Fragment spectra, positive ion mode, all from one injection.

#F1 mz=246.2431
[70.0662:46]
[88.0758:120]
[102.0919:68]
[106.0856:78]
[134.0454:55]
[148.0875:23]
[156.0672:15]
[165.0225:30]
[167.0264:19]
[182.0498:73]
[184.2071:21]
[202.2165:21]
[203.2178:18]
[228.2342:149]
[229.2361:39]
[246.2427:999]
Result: The ion is C14H32NO2+. A better scan would help confirm this. RT = 273 s

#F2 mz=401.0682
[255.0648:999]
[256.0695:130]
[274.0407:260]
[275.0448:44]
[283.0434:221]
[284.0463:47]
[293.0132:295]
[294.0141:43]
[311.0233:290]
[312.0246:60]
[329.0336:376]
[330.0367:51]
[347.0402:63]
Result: Formula candidates: C14H18N4O6PS+ (score 0.09, explains 78%). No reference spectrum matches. RT = 239 s

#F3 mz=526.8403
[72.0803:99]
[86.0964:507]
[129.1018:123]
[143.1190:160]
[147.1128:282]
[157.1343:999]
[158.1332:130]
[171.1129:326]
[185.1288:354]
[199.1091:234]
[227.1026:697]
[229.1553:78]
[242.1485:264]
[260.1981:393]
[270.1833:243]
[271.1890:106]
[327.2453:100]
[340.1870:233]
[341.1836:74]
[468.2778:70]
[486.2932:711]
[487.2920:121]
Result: Low-mass fragments fit 171.1129 C8H15N2O2+, 147.1128 C6H15N2O2+, 86.0964 C5H12N+. No formula scored well. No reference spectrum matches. RT = 235 s

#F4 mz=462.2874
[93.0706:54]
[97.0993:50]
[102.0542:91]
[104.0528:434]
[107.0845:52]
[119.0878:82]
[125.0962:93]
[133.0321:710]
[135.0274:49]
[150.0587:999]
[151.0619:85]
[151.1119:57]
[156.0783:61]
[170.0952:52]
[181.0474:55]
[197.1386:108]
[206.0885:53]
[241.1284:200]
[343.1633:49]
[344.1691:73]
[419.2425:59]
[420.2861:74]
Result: Low-mass fragments fit 151.1119 C10H15O+, 125.0962 C8H13O+. No formula scored well. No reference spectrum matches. RT = 231 s

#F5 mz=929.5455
[86.0975:61] C5H12N+
[173.0913:72]
[189.0902:49]
[198.1219:56]
[213.1589:226]
[226.1190:320] C10H16N3O3+
[326.2449:207] C17H32N3O3+
[340.1566:67] C21H18N5+
[341.1360:50] C16H17N6O3+
[425.3154:148]
[457.2649:267]
[460.2199:64]
[488.2185:169]
[505.1791:62]
[505.2433:999]
[506.2413:355]
[528.3014:52]
[795.4549:77]
[926.5618:59]
[929.5439:292] C45H73N10O11+ precursor
Result: Ion C45H73N10O11+, likely [M+H]+ of C45H72N10O11; structure open. (p = 0.71). RT = 234 s

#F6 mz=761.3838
[86.0966:156] C5H12N+
[173.0922:634] C7H13N2O3+
[230.1134:252] C9H16N3O4+
[258.1076:802] C8H14N6O4+•
[276.1363:168] C16H20O4+•
[320.1602:275] C16H22N3O4+
[326.1714:162] C15H24N3O5+
[353.1827:245]
[354.1666:805] C16H24N3O6+
[355.1695:193]
[371.1940:753]
[424.2192:407]
[425.2053:491] C20H25N8O3+
[442.2304:999] C19H32N5O7+
[443.2290:189]
[476.2128:242] C21H34NO11+
[544.2747:142]
[561.3028:237]
[562.3046:149]
[589.2964:852]
[590.2983:350]
[761.3829:432] C35H53N8O11+ precursor
Result: Ion C35H53N8O11+, likely [M+H]+ of C35H52N8O11; structure open. Likely class: Polypeptides. (p = 0.82). RT = 207 s

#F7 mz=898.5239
[126.0518:49]
[169.0975:101] C8H13N2O2+
[171.1139:78] C8H15N2O2+
[173.0917:72] C7H13N2O3+
[181.0505:44]
[278.1485:49] C10H16N9O+
[296.1623:86] C15H18N7+
[341.1860:82] C20H25N2O3+
[409.2527:55]
[443.2787:50]
[540.3406:999]
[541.3445:432]
[542.3403:52]
[627.3672:111]
[654.3371:65]
[767.4285:154] C35H59N8O11+
[768.4332:83]
[898.5284:350] C41H72N9O13+ precursor
Result: Ion formula probably C41H72N9O13+. (p = 0.57). RT = 222 s

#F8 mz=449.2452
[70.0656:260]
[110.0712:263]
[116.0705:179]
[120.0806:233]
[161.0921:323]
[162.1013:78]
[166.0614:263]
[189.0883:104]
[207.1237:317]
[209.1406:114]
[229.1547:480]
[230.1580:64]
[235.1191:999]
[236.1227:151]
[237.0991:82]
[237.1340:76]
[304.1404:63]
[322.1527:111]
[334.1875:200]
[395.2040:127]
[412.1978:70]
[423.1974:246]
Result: Probably not a sample metabolite as such: magnesium adduct ion, MgC17H37N4O8+. (p = 0.81). RT = 217 s

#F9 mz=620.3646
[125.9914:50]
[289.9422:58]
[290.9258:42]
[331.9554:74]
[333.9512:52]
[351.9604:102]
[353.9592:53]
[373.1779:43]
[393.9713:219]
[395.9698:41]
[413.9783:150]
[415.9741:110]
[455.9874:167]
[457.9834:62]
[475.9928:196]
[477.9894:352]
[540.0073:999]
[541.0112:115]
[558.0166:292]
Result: The ion is C31H50N5O8+. A better scan would help confirm this. Some main peaks are unassigned, so the spectrum may be mixed. RT = 256 s

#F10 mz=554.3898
[70.0655:51] C4H8N+
[86.0962:130] C5H12N+
[199.1807:309] C11H23N2O+
[200.1831:118]
[211.1455:73]
[215.1393:999] C10H19N2O3+
[216.1418:90]
[227.1756:317] C12H23N2O2+
[228.1795:69]
[255.1645:40]
Result: Ion C28H52N5O6+, likely [M+H]+ of C28H51N5O6; structure open. Likely class: Polypeptides. (p = 0.86). RT = 245 s

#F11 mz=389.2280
[70.0663:152]
[86.0974:244] C5H12N+
[110.0724:437]
[116.0703:112] C5H10NO2+
[120.0813:999] C8H10N+
[121.0834:190]
[127.0882:119]
[130.0677:97]
[130.0874:113] C6H12NO2+
[131.0843:115]
[155.0812:83] C7H11N2O2+
[158.0924:140]
[167.0826:143] C8H11N2O2+
[172.1091:87]
[173.0945:79]
[188.0713:191] C11H10NO2+
[195.0859:234] C7H15O6+
[205.0968:121] C11H13N2O2+
[212.1046:145] C11H16O4+•
[215.1158:89]
[308.1701:109] C13H26NO7+
[362.1847:97]
Result: Ion formula probably C18H33N2O7+. The call may need more than this one scan. (p = 0.80). RT = 204 s

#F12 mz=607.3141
[120.0797:79]
[255.0656:135] C15H11O4+
[330.1605:41] C21H20N3O+
[331.1609:46] C13H23N4O6+
[354.9861:54]
[358.1544:216] C22H20N3O2+
[359.1068:48]
[359.1609:999] C19H23N2O5+
[360.1584:219]
[421.2343:50] C22H33N2O6+
[443.0798:41]
[464.2198:169]
[465.2255:221] C26H31N3O5+•
[466.2310:66]
[482.2285:175] C26H32N3O6+
[483.2317:93]
[589.3011:63] C33H41N4O6+
Result: Ion C33H43N4O7+, likely [M+H]+ of C33H42N4O7; structure open. Likely class: Tetrapyrroles and derivatives. (p = 0.90). RT = 237 s

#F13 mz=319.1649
[106.0660:96] C7H8N+
[108.0798:50]
[120.0852:42]
[124.0754:79] C7H10NO+
[132.0797:59]
[134.0602:221] C8H8NO+
[135.0689:102] C8H9NO+•
[148.0756:999] C9H10NO+
[149.0822:138]
[166.0857:508] C9H12NO2+
[167.0898:68]
[176.0693:220]
[194.0812:515] C10H12NO3+
[195.0870:57]
[259.1450:44] C15H19N2O2+
Result: Ion C17H23N2O4+, likely [M+H]+ of C17H22N2O4; structure open. (p = 0.88). RT = 233 s

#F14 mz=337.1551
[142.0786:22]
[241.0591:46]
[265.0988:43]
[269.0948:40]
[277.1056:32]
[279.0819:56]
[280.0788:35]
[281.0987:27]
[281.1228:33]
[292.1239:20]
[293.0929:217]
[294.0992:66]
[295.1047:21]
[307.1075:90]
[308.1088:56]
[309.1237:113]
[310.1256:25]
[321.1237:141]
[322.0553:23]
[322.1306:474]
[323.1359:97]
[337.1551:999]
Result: Ion C20H21N2O3+, likely [M+H]+ of C20H20N2O3; structure open. RT = 259 s

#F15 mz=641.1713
[167.0707:201] C9H11O3+
[181.0498:999] C9H9O4+
[182.0531:81]
[209.0809:195] C11H13O4+
Result: Ion formula probably C28H33O17+. (p = 0.67). RT = 222 s

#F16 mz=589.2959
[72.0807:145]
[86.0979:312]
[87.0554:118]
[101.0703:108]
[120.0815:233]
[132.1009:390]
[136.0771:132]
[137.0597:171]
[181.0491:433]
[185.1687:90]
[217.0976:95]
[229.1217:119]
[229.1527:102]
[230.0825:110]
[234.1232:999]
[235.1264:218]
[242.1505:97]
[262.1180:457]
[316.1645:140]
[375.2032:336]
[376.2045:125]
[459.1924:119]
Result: Low-mass fragments fit 87.0554 C3H7N2O+, 72.0807 C4H10N+. No formula scored well. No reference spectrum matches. RT = 222 s

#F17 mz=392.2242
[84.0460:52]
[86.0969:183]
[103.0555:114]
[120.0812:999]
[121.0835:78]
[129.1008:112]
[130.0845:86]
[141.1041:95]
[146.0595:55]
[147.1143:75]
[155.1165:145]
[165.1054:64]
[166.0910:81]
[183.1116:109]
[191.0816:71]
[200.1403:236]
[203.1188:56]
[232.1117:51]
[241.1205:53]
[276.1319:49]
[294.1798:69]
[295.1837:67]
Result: Low-mass fragments fit 120.0812 C8H10N+, 86.0969 C5H12N+. No formula scored well. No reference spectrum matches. RT = 202 s

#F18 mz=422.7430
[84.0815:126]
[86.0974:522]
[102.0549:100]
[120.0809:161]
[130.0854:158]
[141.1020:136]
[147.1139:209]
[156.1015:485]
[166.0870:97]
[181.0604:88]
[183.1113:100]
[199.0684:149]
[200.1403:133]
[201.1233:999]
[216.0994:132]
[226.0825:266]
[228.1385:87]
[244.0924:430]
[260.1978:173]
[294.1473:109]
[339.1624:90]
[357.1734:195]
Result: Low-mass fragments fit 166.0870 C9H12NO2+, 141.1020 C7H13N2O+, 120.0809 C8H10N+, 102.0549 C4H8NO2+. No formula scored well. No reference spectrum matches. RT = 202 s

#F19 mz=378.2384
[72.0817:105] C4H10N+
[120.0810:999] C8H10N+
[121.0844:108]
[219.1485:201]
Result: Ion C20H32N3O4+, likely [M+H]+ of C20H31N3O4; structure open. (p = 0.98). RT = 215 s.
Structure candidates for C20H31N3O4 [M+H]+, most likely first: Phe-Val-Ile, CCC(C)C(NC(=O)C(NC(=O)C(N)Cc1ccccc1)C(C)C)C(=O)O, p=0.08 | Phe-Val-Leu, CC(C)CC(NC(=O)C(NC(=O)C(N)Cc1ccccc1)C(C)C)C(=O)O, p=0.05 | Phe-Ile-Val, CCC(C)C(NC(=O)C(N)Cc1ccccc1)C(=O)NC(C(=O)O)C(C)C, p=0.03 | other, p=0.84

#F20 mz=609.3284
[124.0761:46] C7H10NO+
[180.1013:999] C10H14NO2+
[181.1064:108]
[287.1421:55]
[301.1550:79] C17H21N2O3+
[303.1704:380] C17H23N2O3+
[304.1725:81]
[484.2419:83]
Result: Ion C33H45N4O7+, likely [M+H]+ of C33H44N4O7; structure open. Likely class: Tetrapyrroles and derivatives. (p = 0.86). RT = 271 s.
Structure candidates for C33H44N4O7 [M+H]+, most likely first: CCC1=C(C)C(Cc2[nH]c(Cc3[nH]c(CC4NC(=O)C(C)=C4CCO)c(C)c3CCC(=O)O)c(CCC(=O)O)c2C)NC1=O, p=0.30 | CC=C1C(=O)NC(Cc2[nH]c(Cc3[nH]c(=CC4NC(=O)C(C)C4CC)c(=CO)c3CCC(=O)O)c(CCC(=O)O)c2C)C1C, p=0.04 | CCC1C(=O)NC(Cc2[nH]c(Cc3[nH]c(C=C4NC(=O)C(C)C4CC)c(C)c3CCC(=O)O)c(CCC(=O)O)c2C)C1=CO, p=0.04 | other, p=0.62

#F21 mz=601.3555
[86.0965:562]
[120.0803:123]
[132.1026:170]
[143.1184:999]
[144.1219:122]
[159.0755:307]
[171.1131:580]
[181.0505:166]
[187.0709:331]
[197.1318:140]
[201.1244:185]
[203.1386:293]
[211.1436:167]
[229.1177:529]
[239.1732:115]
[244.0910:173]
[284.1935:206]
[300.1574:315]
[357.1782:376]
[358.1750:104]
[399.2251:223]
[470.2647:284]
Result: Low-mass fragments fit 171.1131 C8H15N2O2+, 143.1184 C7H15N2O+, 132.1026 C6H14NO2+, 86.0965 C5H12N+. No formula scored well. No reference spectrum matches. RT = 220 s

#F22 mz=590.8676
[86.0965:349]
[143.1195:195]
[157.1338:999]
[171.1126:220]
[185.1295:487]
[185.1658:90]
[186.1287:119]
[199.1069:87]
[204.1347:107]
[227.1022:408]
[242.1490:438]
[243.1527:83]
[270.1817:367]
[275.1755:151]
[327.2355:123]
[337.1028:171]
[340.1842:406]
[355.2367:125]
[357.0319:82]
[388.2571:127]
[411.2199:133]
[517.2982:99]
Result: Low-mass fragments fit 171.1126 C8H15N2O2+, 157.1338 C8H17N2O+, 86.0965 C5H12N+. No formula scored well. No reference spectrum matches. RT = 237 s

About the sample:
Organism or sample type: Acinonyx jubatus
Mass spectrometer: maXis
Study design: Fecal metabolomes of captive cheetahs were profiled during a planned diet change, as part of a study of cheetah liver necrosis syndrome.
Method: C18 UHPLC, maXis Q-TOF, positive mode
Treatment: diet transition phase 3
Material: feces
Extract: 50% methanol
Study: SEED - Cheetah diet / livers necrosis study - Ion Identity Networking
